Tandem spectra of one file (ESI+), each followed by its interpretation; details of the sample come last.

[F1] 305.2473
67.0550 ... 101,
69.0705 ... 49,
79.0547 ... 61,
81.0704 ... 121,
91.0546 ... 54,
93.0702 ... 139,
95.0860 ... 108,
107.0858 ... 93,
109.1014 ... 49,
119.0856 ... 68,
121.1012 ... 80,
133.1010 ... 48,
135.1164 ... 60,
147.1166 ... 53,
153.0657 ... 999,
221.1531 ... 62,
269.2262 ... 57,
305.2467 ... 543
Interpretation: Ion formula C20H33O2+; adduct and structure open. tR 186 s.

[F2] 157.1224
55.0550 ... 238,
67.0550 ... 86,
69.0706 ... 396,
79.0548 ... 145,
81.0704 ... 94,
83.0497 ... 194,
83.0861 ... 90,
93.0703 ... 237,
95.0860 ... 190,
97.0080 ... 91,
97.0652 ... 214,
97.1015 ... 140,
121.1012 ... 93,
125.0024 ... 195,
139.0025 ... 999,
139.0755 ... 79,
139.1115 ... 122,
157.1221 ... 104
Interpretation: Ion C9H17O2+, likely [M+H]+ of C9H16O2; structure open. Confidence 0.90. tR 258 s.
Peaks: 55.0550: C4H7+; 67.0550: C5H7+ (C4H10O2 lost); 69.0706: C5H9+ (C4H8O2 lost); 79.0548: C6H7+ (C3H10O2 lost); 81.0704: C6H9+ (C3H8O2 lost); 83.0497: C5H7O+ (C4H10O lost); 83.0861: C6H11+ (C3H6O2 lost); 93.0703: C7H9+ (C2H8O2 lost); 95.0860: C7H11+ (C2H6O2 lost); 97.0652: C6H9O+ (C3H8O lost); 97.1015: C7H13+ (C2H4O2 lost); 121.1012: C9H13+ (2 H2O lost); 139.1115: C9H15O+ (H2O lost); 157.1221: C9H17O2+ precursor

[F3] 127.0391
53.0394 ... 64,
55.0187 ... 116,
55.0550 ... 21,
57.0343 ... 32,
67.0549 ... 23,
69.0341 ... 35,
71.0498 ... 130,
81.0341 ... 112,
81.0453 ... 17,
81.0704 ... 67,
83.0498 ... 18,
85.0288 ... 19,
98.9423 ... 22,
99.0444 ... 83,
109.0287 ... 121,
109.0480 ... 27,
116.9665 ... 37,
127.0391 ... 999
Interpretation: Losses from the precursor: H2O to 109.0287, CO to 99.0444, CH2O2 to 81.0341, C2H2O3 to 53.0394. Small ions: 109.0287 C6H5O2+, 99.0444 C5H7O2+, 85.0288 C4H5O2+, 83.0498 C5H7O+, 81.0453 C4H5N2+, 81.0341 C5H5O+, 71.0498 C4H7O+, 69.0341 C4H5O+. Formula: undetermined. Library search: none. tR 261 s.

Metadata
Organism: Homo sapiens
Study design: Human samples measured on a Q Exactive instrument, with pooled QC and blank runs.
Method: Q Exactive
Study: data grenoble-08-06-2020-blabla
Keywords: chu
